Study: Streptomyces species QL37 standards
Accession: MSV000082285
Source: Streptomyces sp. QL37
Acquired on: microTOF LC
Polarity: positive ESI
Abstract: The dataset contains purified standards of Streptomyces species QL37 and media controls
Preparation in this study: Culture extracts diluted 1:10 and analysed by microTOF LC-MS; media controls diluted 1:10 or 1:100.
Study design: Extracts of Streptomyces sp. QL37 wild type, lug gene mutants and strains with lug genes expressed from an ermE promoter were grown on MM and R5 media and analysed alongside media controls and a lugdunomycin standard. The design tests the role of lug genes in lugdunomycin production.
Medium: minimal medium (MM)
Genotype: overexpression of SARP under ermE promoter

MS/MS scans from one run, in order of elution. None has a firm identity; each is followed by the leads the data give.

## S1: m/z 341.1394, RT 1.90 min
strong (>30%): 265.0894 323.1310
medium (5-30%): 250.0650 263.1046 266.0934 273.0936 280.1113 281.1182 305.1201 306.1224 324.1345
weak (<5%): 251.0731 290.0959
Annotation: C20H21O5+; most likely C20H20O5 as [M+H]+. No structure assigned. Confidence 0.87.
Peak formulas, by exact mass: 251.0731 C16H11O3+ loss of C4H10O2 | 263.1046 C18H15O2+ loss of C2H6O3 | 273.0936 C19H13O2+ loss of CH8O3 | 281.1182 C18H17O3+ loss of C2H4O2 | 305.1201 C20H17O3+ loss of 2 H2O | 323.1310 C20H19O4+ loss of H2O
Structure candidates for C20H20O5 [M+H]+, most likely first: Hydranthomycin, COc1cccc2c1C(O)c1ccc3c(c1C2O)C(=O)CC(C)(O)C3 27% | Rubiginone L, COc1cccc2c1C(=O)c1ccc3c(c1C2O)C(O)CC(C)C3O 4% | COc1cccc2c1Cc1c(O)cc3c(c1C2=O)C(O)CC(C)(O)C3 4% | not listed 65%

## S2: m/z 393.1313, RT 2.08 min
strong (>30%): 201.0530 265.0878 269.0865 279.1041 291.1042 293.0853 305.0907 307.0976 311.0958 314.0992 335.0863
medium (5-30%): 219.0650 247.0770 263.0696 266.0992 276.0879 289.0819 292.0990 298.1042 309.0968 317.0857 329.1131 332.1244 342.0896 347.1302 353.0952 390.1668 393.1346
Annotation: Losses from the precursor: CH2O2 + H2O to 329.1131. No formula scored well. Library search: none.

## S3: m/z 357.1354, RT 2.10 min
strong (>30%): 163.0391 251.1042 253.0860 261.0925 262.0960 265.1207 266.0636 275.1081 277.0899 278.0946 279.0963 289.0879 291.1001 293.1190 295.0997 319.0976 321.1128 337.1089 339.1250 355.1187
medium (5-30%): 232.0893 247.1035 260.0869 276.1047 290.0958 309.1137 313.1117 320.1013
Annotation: C20H21O6+; most likely C20H20O6 as [M+H]+. No structure assigned. Confidence 0.91.
Peak formulas, by exact mass: 163.0391 C9H7O3+ | 251.1042 C17H15O2+ | 253.0860 C16H13O3+ | 261.0925 C18H13O2+ loss of C2H8O4 | 265.1207 C18H17O2+ loss of C2H4O4 | 275.1081 C19H15O2+ loss of CH6O4 | 289.0879 C19H13O3+ loss of CH8O3 | 293.1190 C19H17O3+ loss of CH2O2 + H2O | 295.0997 C18H15O4+ loss of C2H6O2 | 309.1137 C19H17O4+ loss of CH4O2 | 321.1128 C20H17O4+ loss of 2 H2O | 339.1250 C20H19O5+ loss of H2O
Structure candidates for C20H20O6 [M+H]+, most likely first: COc1cccc2c1C(c1c(O)ccc3c1C(=O)CC(C)(O)C3)OC2O 5% | COc1cccc2c1C(O)C13C=CC4=C(C(=O)CC(C)(O)C4)C1(O3)C2O 5% | not listed 90%

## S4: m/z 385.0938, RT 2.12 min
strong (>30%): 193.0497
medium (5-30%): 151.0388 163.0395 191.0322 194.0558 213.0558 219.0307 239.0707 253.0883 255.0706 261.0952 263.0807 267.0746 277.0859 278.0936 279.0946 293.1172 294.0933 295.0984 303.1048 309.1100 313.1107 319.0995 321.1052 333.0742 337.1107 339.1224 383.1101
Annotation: Ion formula probably C20H17O8+. Confidence 0.81.
Peak formulas, by exact mass: 151.0388 C8H7O3+ | 163.0395 C9H7O3+ | 191.0322 C10H7O4+ | 193.0497 C10H9O4+ | 213.0558 C13H9O3+ | 219.0307 C11H7O5+ | 239.0707 C15H11O3+ | 253.0883 C16H13O3+ | 277.0859 C18H13O3+ | 295.0984 C18H15O4+ loss of C2H2O4

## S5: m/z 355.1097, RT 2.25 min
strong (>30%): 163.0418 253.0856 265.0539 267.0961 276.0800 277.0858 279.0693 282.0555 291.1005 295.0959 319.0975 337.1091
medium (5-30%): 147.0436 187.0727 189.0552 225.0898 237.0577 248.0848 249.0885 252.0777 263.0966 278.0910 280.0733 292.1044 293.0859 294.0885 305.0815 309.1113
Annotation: Reads as metal adduct ion. Confidence 0.65.

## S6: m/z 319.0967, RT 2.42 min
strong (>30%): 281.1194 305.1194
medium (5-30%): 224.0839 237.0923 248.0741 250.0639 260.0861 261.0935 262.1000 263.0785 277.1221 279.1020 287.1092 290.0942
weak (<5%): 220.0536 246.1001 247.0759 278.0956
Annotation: Ion formula probably C20H15O4+. This scan alone may not settle the call. Some main peaks are unassigned, so the spectrum may be mixed.

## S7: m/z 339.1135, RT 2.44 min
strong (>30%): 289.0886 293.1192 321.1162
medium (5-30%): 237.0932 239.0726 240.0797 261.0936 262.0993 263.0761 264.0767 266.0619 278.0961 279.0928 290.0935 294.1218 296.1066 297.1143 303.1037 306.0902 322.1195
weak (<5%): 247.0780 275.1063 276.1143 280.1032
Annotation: Reads as metal adduct ion. Confidence 0.62.

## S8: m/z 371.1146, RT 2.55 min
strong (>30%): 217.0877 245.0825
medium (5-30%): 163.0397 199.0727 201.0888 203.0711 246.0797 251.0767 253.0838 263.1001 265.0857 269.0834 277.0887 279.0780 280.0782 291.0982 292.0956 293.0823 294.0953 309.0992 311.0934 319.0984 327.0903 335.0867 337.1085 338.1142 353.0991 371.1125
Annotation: Ion formula probably C20H19O7+. Confidence 0.79.
Peak formulas, by exact mass: 163.0397 C9H7O3+ | 201.0888 C13H13O2+ | 203.0711 C12H11O3+ | 217.0877 C13H13O3+ | 245.0825 C14H13O4+ | 253.0838 C16H13O3+ | 265.0857 C17H13O3+ | 269.0834 C16H13O4+ | 277.0887 C18H13O3+ loss of C2H6O4 | 293.0823 C18H13O4+ loss of C2H6O3 | 311.0934 C18H15O5+ loss of C2H4O2 | 353.0991 C20H17O6+ loss of H2O | 371.1125 C20H19O7+ precursor

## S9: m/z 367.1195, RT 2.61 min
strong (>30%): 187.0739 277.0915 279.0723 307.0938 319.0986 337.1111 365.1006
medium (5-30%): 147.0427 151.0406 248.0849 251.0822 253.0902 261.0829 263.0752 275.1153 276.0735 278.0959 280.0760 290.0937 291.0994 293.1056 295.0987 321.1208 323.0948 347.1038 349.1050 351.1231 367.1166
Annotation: Composition C21H19O6+; not identified further.

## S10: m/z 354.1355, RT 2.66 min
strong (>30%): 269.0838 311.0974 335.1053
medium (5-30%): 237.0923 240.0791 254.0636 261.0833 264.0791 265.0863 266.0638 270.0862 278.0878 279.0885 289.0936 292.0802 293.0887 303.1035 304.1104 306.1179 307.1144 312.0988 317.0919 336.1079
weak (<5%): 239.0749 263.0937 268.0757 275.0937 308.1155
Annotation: Ion formula probably C20H20NO5+. This ion alone may not settle the call. Some main peaks are unassigned, so the spectrum may be mixed.

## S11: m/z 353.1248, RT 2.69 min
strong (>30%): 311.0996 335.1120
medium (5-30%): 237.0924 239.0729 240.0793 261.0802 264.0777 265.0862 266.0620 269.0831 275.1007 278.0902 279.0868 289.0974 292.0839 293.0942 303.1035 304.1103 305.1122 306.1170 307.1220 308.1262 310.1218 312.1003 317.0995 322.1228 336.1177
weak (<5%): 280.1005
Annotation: Losses from the precursor: H2O to 335.1120. Formula candidates: C18H17N4O4+, score 0.23. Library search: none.

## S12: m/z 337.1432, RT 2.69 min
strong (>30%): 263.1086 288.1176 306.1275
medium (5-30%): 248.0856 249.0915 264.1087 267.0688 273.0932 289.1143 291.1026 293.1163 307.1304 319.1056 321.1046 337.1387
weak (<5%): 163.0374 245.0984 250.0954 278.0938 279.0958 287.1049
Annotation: Formula candidates: C21H21O4+, score 0.45. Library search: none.

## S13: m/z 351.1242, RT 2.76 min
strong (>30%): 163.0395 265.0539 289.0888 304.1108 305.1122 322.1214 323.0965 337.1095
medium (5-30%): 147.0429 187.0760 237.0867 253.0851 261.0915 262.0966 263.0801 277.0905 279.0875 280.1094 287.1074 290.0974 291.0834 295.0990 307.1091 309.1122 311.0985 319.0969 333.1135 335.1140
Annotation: Ion formula probably C21H19O5+. Confidence 0.82.
Peak formulas, by exact mass: 147.0429 C9H7O2+ | 163.0395 C9H7O3+ | 187.0760 C12H11O2+ | 253.0851 C16H13O3+ loss of C5H6O2 | 261.0915 C18H13O2+ loss of C3H6O3 | 287.1074 C20H15O2+ loss of CH2O2 + H2O | 289.0888 C19H13O3+ loss of C2H6O2 | 295.0990 C18H15O4+ loss of C3H4O | 309.1122 C19H17O4+ loss of C2H2O | 319.0969 C20H15O4+ loss of CH4O | 333.1135 C21H17O4+ loss of H2O | 337.1095 C20H17O5+ loss of CH2

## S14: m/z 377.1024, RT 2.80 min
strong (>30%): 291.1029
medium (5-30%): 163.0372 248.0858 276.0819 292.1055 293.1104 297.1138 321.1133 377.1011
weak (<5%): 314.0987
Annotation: C20H18NaO6+; most likely C20H18O6 as [M+Na]+. No structure assigned. This ion alone may not settle the call. Confidence 0.74.
Peak formulas, by exact mass: 297.1138 C18H17O4+ loss of C2HNaO2 | 377.1011 C20H18NaO6+ precursor

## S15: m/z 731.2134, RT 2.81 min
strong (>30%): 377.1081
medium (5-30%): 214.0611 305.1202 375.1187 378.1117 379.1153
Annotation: Formula candidates: C42H35O12+, score 0.19; C25H39N4O21+, score 0.10. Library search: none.

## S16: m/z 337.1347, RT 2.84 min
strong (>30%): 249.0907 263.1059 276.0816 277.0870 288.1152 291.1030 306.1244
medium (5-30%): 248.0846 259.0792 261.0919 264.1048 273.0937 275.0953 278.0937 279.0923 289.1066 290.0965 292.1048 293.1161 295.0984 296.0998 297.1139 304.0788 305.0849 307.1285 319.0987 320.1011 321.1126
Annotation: Formula candidates: C15H21N4O3S+, score 0.12. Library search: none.

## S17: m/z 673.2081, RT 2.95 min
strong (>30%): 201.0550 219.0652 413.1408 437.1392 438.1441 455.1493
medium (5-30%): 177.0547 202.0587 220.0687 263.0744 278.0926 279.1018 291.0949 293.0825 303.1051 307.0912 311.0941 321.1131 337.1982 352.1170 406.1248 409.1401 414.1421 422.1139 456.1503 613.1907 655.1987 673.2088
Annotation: Formula candidates: C35H33N2O12+, score 0.14; C28H37N2O17+, score 0.10. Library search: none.

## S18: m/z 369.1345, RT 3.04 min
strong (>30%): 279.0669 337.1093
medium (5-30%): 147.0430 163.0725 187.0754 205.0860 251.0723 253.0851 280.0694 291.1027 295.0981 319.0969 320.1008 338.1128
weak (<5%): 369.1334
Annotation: C21H21O6+; most likely C21H20O6 as [M+H]+. No structure assigned. Confidence 0.75.
Peak formulas, by exact mass: 147.0430 C9H7O2+ | 187.0754 C12H11O2+ | 205.0860 C12H13O3+ | 251.0723 C16H11O3+ | 253.0851 C16H13O3+ | 279.0669 C17H11O4+ loss of C4H10O2 | 295.0981 C18H15O4+ loss of C3H6O2 | 319.0969 C20H15O4+ loss of CH6O2 | 337.1093 C20H17O5+ loss of CH4O | 369.1334 C21H21O6+ precursor

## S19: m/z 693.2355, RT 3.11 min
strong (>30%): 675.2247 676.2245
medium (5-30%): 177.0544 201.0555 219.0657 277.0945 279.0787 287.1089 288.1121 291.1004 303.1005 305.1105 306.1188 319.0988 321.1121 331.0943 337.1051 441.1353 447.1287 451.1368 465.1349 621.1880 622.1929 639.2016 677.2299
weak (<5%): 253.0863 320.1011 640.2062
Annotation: Losses from the precursor: H2O to 675.2247. Formula candidates: C40H37O11+, score 0.68; C35H37N2O13+, score 0.09. The first would be C40H36O11 as [M+H]+. Assuming C40H37O11+: fragment formulas: 675.2247 C40H35O10+, 639.2016 C40H31O8+, 621.1880 C40H29O7+, 447.1287 C22H23O10+, 331.0943 C21H15O4+, 321.1121 C20H17O4+, 305.1105 C9H21O11+, 303.1005 C20H15O3+, 287.1089 C20H15O2+, 279.0787 C21H11O+, 277.0945 C11H17O8+, 253.0863 C16H13O3+, 219.0657 C12H11O4+, 201.0555 C12H9O3+, 177.0544 C10H9O3+. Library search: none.
